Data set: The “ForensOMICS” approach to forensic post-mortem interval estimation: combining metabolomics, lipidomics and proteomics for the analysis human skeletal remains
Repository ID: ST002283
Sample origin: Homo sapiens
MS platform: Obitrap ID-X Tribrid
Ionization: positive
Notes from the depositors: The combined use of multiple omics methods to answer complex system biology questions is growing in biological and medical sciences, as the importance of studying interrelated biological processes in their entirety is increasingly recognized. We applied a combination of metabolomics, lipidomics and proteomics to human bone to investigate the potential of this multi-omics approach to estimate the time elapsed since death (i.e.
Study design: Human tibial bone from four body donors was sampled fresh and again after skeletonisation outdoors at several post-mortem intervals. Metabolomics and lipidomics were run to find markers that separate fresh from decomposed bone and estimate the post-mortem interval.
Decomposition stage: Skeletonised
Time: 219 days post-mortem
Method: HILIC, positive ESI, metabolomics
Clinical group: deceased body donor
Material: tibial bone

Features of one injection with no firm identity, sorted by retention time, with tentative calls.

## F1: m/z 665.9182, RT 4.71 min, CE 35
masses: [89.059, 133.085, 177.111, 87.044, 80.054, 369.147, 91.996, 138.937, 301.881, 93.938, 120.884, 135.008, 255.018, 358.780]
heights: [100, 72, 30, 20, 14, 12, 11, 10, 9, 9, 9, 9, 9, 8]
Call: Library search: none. No confident formula. The spectrum may be mixed.

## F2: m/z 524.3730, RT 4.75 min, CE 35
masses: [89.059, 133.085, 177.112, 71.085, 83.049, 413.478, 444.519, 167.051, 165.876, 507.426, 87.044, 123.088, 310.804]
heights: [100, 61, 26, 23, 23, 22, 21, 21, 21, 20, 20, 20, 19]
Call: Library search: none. No confident formula. The spectrum may be mixed.

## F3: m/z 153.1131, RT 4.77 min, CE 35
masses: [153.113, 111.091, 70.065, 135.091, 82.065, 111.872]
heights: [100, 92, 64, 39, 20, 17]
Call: Peaks explained: 111.091 C6H11N2+, 82.065 C5H8N+, 70.065 C4H8N+. C7H13N4+; most likely C7H12N4 as [M+H]+. No structure assigned. Estimated probability 0.88. The spectrum may be mixed.
Candidates for C7H12N4 [M+H]+, with the chance of each: (4-methylpiperazin-1-yl)methylidenecyanamide, CN1CCN(C=NC#N)CC1 (28%); (4-ethenylpiperazin-1-yl)cyanamide, C=CN1CCN(NC#N)CC1 (4%); not listed (68%)
